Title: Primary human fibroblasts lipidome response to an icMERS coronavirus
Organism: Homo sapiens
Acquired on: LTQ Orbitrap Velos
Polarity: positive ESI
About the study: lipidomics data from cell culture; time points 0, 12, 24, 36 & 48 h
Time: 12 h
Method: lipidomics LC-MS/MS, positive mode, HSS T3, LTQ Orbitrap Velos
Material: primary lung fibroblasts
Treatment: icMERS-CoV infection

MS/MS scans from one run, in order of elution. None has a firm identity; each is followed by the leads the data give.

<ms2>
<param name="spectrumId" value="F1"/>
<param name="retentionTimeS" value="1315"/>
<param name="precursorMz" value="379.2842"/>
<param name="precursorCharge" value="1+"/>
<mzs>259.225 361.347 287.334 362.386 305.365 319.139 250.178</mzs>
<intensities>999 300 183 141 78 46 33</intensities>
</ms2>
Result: The ion is C23H39O4+. A better scan would help confirm this.

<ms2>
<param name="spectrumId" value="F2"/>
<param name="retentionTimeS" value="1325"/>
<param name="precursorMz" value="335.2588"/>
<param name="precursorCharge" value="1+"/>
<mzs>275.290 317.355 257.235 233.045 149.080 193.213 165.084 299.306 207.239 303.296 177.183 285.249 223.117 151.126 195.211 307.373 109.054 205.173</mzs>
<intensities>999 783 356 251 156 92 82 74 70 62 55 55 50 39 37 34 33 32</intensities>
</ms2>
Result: Tentative composition C21H35O3+. A better scan would help confirm this. Some main peaks are unassigned, so the spectrum may be mixed.

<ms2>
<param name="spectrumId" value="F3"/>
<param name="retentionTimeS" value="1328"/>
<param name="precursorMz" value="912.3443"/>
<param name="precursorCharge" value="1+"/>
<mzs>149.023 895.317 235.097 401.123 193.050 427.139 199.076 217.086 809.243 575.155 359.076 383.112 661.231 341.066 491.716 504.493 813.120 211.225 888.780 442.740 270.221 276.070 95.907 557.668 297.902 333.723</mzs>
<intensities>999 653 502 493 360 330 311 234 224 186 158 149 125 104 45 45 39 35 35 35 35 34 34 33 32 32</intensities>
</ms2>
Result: Likely formula C49H50O16 ([M+NH4]+, ion C49H54NO16+).
Fragment ions: 149.023 = C8H5O3+; 193.050 = C10H9O4+; 199.076 = C13H11O2+; 217.086 = C13H13O3+; 235.097 = C13H15O4+; 341.066 = C18H13O7+; 359.076 = C18H15O8+; 383.112 = C21H19O7+; 401.123 = C21H21O8+; 427.139 = C23H23O8+; 575.155 = C31H27O11+; 661.231 = C39H35NO9+•; 809.243 = C44H41O15+; 895.317 = C49H51O16+ (NH3 lost)

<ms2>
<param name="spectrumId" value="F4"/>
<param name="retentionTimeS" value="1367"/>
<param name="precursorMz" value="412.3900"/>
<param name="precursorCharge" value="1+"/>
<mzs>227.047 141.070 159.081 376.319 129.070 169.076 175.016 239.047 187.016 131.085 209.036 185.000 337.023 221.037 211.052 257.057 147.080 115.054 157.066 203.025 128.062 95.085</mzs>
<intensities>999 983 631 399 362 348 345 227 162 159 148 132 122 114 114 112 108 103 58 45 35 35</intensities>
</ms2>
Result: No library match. Formula: undetermined. Low-mass fragments fit 141.070 C11H9+, 131.085 C10H11+, 129.070 C10H9+, 115.054 C9H7+.

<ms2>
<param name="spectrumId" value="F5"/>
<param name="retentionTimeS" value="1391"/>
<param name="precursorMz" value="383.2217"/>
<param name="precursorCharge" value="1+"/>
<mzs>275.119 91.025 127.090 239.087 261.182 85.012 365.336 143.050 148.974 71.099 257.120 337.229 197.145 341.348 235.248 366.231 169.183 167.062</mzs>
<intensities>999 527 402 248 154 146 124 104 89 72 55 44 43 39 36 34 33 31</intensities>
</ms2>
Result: Tentative composition C24H31O4+. A better scan would help confirm this. Some main peaks are unassigned, so the spectrum may be mixed.

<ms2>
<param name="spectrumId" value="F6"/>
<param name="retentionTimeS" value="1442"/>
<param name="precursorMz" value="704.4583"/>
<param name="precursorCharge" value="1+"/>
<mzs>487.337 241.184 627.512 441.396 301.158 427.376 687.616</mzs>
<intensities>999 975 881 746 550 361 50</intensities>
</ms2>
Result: Tentative composition C36H66NO12+. A better scan would help confirm this.

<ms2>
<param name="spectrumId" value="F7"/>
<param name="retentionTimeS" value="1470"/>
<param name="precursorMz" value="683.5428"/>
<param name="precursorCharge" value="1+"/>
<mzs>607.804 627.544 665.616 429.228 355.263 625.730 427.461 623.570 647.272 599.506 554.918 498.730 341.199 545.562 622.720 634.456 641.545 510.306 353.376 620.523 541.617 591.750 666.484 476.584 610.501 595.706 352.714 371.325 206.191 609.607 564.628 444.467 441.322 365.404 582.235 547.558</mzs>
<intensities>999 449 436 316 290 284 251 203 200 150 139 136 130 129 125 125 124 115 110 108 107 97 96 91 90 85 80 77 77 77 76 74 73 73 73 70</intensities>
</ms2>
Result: Reads as inorganic or metal-containing ion.

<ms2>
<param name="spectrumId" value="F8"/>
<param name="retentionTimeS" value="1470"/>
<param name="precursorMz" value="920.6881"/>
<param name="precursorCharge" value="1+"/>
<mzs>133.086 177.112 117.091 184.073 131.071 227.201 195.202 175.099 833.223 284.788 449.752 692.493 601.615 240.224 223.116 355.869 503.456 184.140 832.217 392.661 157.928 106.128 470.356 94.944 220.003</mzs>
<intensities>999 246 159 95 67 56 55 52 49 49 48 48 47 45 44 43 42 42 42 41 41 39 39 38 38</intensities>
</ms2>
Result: Likely formula C46H94O16 ([M+NH4]+, ion C46H98NO16+).
Candidates for C46H94O16 [M+NH4]+, with the chance of each: CCCCCCCCCCCCCCCCOCCOCCOCCOCCOCCOCCOCCOCCOCCOCCOCCOCCOCCOCCOCCO: 45%; none of these: 55%
Fragment ions: 117.091 = C6H13O2+; 131.071 = C6H11O3+; 133.086 = C6H13O3+; 177.112 = C8H17O4+; 227.201 = C14H27O2+

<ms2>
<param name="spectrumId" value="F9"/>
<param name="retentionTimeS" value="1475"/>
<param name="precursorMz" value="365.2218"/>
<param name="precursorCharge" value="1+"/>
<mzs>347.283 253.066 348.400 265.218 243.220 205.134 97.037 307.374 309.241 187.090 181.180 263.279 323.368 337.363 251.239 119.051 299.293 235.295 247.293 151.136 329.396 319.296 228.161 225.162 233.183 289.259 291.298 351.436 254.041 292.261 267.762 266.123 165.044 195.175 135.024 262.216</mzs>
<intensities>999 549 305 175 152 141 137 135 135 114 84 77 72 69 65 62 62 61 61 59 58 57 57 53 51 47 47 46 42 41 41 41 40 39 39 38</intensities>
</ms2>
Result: The ion is C23H29N2O2+. A better scan would help confirm this. Some main peaks are unassigned, so the spectrum may be mixed.

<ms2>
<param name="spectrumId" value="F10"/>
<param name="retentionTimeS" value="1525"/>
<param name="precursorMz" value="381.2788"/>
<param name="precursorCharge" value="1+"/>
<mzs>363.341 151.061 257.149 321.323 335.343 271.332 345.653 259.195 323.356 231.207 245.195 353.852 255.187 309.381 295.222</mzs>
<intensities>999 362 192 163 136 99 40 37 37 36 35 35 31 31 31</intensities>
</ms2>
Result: Tentative composition C26H37O2+. A better scan would help confirm this. Some main peaks are unassigned, so the spectrum may be mixed.

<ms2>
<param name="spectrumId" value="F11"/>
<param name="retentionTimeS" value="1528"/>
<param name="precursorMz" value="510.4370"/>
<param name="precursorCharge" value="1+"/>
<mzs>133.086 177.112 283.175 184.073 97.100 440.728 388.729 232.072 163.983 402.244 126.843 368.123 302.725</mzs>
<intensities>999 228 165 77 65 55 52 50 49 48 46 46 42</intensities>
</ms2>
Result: [M+NH4]+ of C27H56O7; a weak lead is CCCCCCCCCCCCCCCOCCOCCOCCOCCOCCOCCO or something close to it. Class: Organooxygen compounds.
Candidates for C27H56O7 [M+NH4]+, with the chance of each: CCCCCCCCCCCCCCCOCCOCCOCCOCCOCCOCCO: 38%; none of these: 62%
Fragment ions: 97.100 = C7H13+; 283.175 = C12H27O7+

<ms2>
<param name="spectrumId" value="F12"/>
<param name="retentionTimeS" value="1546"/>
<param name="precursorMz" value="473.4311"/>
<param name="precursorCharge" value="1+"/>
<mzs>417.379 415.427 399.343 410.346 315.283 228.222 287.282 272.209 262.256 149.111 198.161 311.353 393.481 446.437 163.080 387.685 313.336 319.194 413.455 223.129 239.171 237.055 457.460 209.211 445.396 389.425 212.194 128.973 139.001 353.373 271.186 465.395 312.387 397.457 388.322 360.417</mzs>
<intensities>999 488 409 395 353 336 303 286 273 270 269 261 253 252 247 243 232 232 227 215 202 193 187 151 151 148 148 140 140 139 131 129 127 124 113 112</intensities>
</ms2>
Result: Tentative composition C27H57N2O4+.

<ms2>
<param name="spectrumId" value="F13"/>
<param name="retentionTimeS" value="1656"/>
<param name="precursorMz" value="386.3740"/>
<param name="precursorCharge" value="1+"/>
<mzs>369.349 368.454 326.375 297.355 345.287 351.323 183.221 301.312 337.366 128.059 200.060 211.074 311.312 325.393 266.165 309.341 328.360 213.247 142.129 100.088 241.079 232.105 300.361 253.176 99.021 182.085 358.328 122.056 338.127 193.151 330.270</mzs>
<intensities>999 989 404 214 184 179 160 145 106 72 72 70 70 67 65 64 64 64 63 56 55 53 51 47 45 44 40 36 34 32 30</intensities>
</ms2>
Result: Tentative composition C22H48N3O2+.

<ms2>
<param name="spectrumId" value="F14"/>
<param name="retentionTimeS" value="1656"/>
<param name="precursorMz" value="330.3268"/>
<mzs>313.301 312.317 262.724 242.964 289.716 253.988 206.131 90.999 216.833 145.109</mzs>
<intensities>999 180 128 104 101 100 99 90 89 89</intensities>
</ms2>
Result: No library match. Formula: undetermined. Losses from the precursor: NH3 to 313.301, H2O to 312.317.

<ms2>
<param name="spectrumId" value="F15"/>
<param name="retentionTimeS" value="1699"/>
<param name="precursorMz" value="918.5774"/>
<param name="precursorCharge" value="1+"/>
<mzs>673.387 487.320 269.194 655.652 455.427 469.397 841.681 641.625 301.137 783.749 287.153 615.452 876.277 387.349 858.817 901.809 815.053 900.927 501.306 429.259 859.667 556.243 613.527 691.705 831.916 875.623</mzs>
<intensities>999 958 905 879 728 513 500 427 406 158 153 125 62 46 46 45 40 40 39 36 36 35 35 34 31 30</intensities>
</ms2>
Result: Tentative composition C47H84NO16+.
